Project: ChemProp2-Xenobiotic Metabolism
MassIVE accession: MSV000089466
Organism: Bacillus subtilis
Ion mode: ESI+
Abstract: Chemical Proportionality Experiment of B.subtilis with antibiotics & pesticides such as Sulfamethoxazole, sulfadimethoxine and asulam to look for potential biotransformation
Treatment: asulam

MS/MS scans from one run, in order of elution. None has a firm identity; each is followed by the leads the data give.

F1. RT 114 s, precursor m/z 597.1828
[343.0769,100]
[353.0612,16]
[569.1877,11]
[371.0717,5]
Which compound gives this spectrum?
Neutral losses: CO to 569.1877. Ranked ion formulas (unconfirmed): C28H29N4O11+ (93% of fragment height). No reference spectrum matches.

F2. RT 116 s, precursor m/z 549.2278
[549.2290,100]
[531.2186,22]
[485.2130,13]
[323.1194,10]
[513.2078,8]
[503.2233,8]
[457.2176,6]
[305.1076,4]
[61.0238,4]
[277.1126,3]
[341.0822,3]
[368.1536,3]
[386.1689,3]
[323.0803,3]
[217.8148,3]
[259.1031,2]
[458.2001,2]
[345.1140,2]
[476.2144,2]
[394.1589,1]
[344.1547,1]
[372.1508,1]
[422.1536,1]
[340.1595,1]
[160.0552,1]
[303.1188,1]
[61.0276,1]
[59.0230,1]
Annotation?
Neutral losses: H2O to 531.2186, 2 H2O to 513.2078, CH2O2 to 503.2233, CH2O2 + H2O to 485.2130. Ranked ion formulas (unconfirmed): C27H35ClFN4O5+ (88% of fragment height). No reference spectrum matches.

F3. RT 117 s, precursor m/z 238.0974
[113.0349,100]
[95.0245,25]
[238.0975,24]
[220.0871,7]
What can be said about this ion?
Ion C14H12N3O+, likely [M+H]+ of C14H11N3O; structure open. Much of the strong signal is not assigned to this ion.

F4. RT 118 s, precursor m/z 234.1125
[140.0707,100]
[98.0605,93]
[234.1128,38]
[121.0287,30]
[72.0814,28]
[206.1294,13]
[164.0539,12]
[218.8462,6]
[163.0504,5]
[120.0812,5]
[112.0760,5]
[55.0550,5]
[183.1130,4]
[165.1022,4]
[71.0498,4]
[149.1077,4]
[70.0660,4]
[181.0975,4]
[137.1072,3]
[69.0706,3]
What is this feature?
Ion C13H16NO3+, likely [M+H]+ of C13H15NO3; structure open. Confidence 0.84.
Fragment ions: 55.0550: C4H7+; 72.0814: C4H10N+; 98.0605: C5H8NO+; 112.0760: C6H10NO+; 120.0812: C8H10N+; 121.0287: C7H5O2+; 140.0707: C7H10NO2+ loss of C6H6O; 234.1128: precursor

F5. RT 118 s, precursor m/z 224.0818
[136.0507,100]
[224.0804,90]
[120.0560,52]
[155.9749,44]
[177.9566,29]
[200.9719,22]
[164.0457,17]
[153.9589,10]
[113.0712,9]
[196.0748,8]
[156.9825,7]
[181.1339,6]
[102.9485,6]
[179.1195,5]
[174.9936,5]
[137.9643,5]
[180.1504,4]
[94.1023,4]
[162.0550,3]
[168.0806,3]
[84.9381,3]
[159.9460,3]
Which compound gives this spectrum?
Fragments with one fitting formula: 120.0560 C6H6N3+, 113.0712 C5H9N2O+. Formula: undetermined. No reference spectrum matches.

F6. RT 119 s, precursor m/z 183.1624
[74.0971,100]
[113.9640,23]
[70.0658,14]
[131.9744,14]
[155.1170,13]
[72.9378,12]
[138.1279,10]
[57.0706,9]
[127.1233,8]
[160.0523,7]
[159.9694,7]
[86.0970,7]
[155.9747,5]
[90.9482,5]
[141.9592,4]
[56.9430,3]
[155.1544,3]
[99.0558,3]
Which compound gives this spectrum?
Fragments with one fitting formula: 138.1279 C9H16N+, 127.1233 C7H15N2+, 86.0970 C5H12N+. Formula: undetermined. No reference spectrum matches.

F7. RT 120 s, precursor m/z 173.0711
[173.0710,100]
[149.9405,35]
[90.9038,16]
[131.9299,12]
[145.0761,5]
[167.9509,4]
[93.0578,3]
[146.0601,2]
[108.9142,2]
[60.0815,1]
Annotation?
Tentative composition C10H9N2O+. Another ion of the same compound would help confirm this.

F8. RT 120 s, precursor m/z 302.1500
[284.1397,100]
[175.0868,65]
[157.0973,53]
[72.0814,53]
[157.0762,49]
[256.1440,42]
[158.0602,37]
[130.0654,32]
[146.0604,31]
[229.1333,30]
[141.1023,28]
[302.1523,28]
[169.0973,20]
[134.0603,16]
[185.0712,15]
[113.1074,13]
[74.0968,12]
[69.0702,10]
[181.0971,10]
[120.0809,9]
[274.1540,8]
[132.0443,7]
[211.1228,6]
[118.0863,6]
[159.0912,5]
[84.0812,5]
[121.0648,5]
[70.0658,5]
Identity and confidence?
[M+H]+ of C16H19N3O3; a weak lead is CC(C)C1NC(=O)C2CC3(O)c4ccccc4NC3N2C1=O or something close to it. Confidence 0.60.
Fragment ions: 69.0702: C5H9+; 70.0658: C4H8N+; 72.0814: C4H10N+; 74.0968: C4H12N+; 84.0812: C5H10N+; 113.1074: C6H13N2+; 118.0863: C5H12NO2+; 120.0809: C8H10N+; 121.0648: C8H9O+; 130.0654: C9H8N+; 132.0443: C8H6NO+; 134.0603: C8H8NO+; 141.1023: C7H13N2O+; 146.0604: C9H8NO+; 157.0762: C10H9N2+; 157.0973: C7H13N2O2+; 158.0602: C10H8NO+; 159.0912: C10H11N2+; 169.0973: C8H13N2O2+; 175.0868: C10H11N2O+; 181.0971: C9H13N2O2+; 185.0712: C11H9N2O+; 211.1228: C14H15N2+ loss of C2H5NO3; 229.1333: C14H17N2O+ loss of C2H3NO2; 256.1440: C15H18N3O+ loss of CH2O2; 284.1397: C16H18N3O2+ loss of H2O; 302.1523: precursor
Possible structures for C16H19N3O3 [M+H]+ (probability): 0.60 CC(C)C1NC(=O)C2CC3(O)c4ccccc4NC3N2C1=O; 0.40 other

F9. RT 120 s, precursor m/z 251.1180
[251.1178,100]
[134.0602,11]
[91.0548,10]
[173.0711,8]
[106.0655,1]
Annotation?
[M+H]+ of C16H14N2O, probably Arborine, Cn1c(Cc2ccccc2)nc(=O)c2ccccc21. Class: Diazanaphthalenes. Confidence 0.80.
Fragment ions: 91.0548: C7H7+ benzyl/tropylium; 106.0655: C7H8N+; 134.0602: C8H8NO+; 173.0711: C10H9N2O+ (piece *Cc1nc(=O)c2ccccc2n1C); 251.1178: precursor
Possible structures for C16H14N2O [M+H]+ (probability): 0.80 Arborine, Cn1c(Cc2ccccc2)nc(=O)c2ccccc21; 0.06 2-benzyl-6-methyl-3H-quinazolin-4-one, Cc1ccc2nc(Cc3ccccc3)[nH]c(=O)c2c1; 0.06 2-benzyl-8-methyl-3H-quinazolin-4-one, Cc1cccc2c(=O)[nH]c(Cc3ccccc3)nc12; 0.08 other

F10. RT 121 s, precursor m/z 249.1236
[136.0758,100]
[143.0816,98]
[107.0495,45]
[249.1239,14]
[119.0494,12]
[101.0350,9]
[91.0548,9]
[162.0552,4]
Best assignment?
[M+H]+ of C13H16N2O3; best candidate, uncertain: 5-[(4-hydroxyphenyl)methyl]-3-propylimidazolidine-2,4-dione, CCCN1C(=O)NC(Cc2ccc(O)cc2)C1=O. Confidence 0.68.
Fragment ions: 91.0548: C7H7+; 101.0350: C3H5N2O2+; 107.0495: C7H7O+; 119.0494: C8H7O+; 136.0758: C8H10NO+; 143.0816: C6H11N2O2+; 249.1239: precursor
Possible structures for C13H16N2O3 [M+H]+ (probability): 0.68 5-[(4-hydroxyphenyl)methyl]-3-propylimidazolidine-2,4-dione, CCCN1C(=O)NC(Cc2ccc(O)cc2)C1=O; 0.32 other

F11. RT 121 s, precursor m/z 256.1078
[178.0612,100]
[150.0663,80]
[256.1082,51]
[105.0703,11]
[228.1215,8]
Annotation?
Ion C14H14N3O2+, likely [M+H]+ of C14H13N3O2; structure open. A better scan would help confirm this. Confidence 0.89.
Fragment ions: 105.0703: C8H9+; 150.0663: C7H8N3O+; 178.0612: C8H8N3O2+ loss of C6H6; 256.1082: precursor

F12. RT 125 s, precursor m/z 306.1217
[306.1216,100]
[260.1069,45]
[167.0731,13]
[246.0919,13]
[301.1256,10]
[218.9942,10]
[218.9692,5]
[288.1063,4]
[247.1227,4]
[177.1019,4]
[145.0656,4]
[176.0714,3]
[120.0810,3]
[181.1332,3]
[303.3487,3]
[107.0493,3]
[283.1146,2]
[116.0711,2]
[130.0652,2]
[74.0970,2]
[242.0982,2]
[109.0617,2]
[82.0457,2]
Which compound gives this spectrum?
The ion is C16H17N3NaO2+. Another ion of the same compound would help confirm this.

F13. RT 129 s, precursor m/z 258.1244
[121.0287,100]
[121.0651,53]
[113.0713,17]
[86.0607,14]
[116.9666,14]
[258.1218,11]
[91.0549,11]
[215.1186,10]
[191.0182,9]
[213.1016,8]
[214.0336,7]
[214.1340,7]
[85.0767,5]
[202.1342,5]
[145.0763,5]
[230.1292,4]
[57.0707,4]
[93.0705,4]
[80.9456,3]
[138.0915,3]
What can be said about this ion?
Neutral losses: HNCO to 215.1186. Fragments with one fitting formula: 121.0651 C8H9O+, 113.0713 C5H9N2O+. Ranked ion formulas (unconfirmed): C14H16N3O2+ (61% of fragment height). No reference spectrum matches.

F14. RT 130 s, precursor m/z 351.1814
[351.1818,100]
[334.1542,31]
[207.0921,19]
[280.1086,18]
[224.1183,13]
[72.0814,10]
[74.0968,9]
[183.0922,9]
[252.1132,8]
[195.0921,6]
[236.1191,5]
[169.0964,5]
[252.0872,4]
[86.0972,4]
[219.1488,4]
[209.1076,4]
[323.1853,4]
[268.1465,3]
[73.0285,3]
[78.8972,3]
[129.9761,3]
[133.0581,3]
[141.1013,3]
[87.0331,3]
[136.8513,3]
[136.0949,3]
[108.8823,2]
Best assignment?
Tentative composition C20H23N4O2+. Confidence 0.51.
Fragment ions: 72.0814: C4H10N+; 73.0285: C3H5O2+; 74.0968: C4H12N+; 86.0972: C5H12N+; 183.0922: C12H11N2+; 195.0921: C13H11N2+; 207.0921: C14H11N2+; 209.1076: C14H13N2+; 219.1488: C13H19N2O+; 224.1183: C14H14N3+; 236.1191: C15H14N3+; 252.1132: C15H14N3O+ loss of C5H9NO; 268.1465: C18H20O2+•; 280.1086: C16H14N3O2+ loss of C4H9N; 351.1818: precursor

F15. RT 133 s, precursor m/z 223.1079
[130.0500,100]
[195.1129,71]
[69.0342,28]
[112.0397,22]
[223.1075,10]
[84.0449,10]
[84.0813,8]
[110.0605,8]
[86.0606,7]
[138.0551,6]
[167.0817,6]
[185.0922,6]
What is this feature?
Tentative composition C11H15N2O3+. Confidence 0.72.
Fragment ions: 69.0342: C4H5O+; 84.0449: C4H6NO+; 84.0813: C5H10N+; 86.0606: C4H8NO+; 110.0605: C6H8NO+; 112.0397: C5H6NO2+; 130.0500: C5H8NO3+ loss of C6H7N; 138.0551: C7H8NO2+ loss of C4H7NO; 167.0817: C8H11N2O2+ loss of C3H4O; 185.0922: C8H13N2O3+ loss of C3H2; 195.1129: C10H15N2O2+ loss of CO; 223.1075: precursor

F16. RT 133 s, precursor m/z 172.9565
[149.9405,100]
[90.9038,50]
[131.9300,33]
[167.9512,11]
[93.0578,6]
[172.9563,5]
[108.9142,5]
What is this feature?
Likely inorganic or metal-containing ion. Confidence 0.80.

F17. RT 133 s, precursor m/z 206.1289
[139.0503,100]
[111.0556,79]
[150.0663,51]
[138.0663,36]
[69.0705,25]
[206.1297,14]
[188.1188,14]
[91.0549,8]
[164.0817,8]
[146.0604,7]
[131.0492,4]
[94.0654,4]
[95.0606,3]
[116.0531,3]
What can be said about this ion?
Ion C11H16N3O+, likely [M+H]+ of C11H15N3O; structure open. Confidence 0.83.
Fragment ions: 69.0705: C5H9+; 91.0549: C7H7+; 111.0556: C5H7N2O+ loss of C6H9N; 131.0492: C9H7O+ loss of C2H9N3; 138.0663: C6H8N3O+ loss of C5H8; 146.0604: C9H8NO+ loss of C2H8N2; 150.0663: C7H8N3O+ loss of C4H8; 164.0817: C8H10N3O+ loss of C3H6; 188.1188: C11H14N3+ loss of H2O; 206.1297: precursor
Possible structures for C11H15N3O [M+H]+ (probability): 0.24 5-methyl-N-[(E)-pent-3-enyl]pyrazine-2-carboxamide, CC=CCCNC(=O)c1cnc(C)cn1; 0.04 N-(1-cyclopropylethyl)-5-methylpyrazine-2-carboxamide, Cc1cnc(C(=O)NC(C)C2CC2)cn1; 0.72 other

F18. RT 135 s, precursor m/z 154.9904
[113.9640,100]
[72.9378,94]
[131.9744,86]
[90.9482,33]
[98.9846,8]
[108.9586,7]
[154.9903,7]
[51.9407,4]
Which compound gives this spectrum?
Likely inorganic or metal-containing ion. Confidence 0.80.

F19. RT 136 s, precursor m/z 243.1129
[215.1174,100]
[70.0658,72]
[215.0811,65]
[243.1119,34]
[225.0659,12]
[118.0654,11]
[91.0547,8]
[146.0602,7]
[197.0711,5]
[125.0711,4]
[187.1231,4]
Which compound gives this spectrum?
Ion C14H15N2O2+, likely [M+H]+ of C14H14N2O2; structure open. Confidence 0.85.
Fragment ions: 70.0658: C4H8N+; 91.0547: C7H7+; 118.0654: C8H8N+; 125.0711: C6H9N2O+; 146.0602: C9H8NO+ loss of C5H7NO; 187.1231: C12H15N2+ loss of C2O2; 197.0711: C12H9N2O+ loss of C2H6O; 215.0811: C12H11N2O2+ loss of C2H4; 215.1174: C13H15N2O+ loss of CO; 243.1119: precursor
Possible structures (probability): 0.47 O=C1NC(=Cc2ccccc2)C(=O)N2CCCC12 as [M+H]+; 0.04 O=C1NC(C(O)c2ccccc2)C(=O)N2CCCC12 as [M+H-H2O]+; 0.49 other
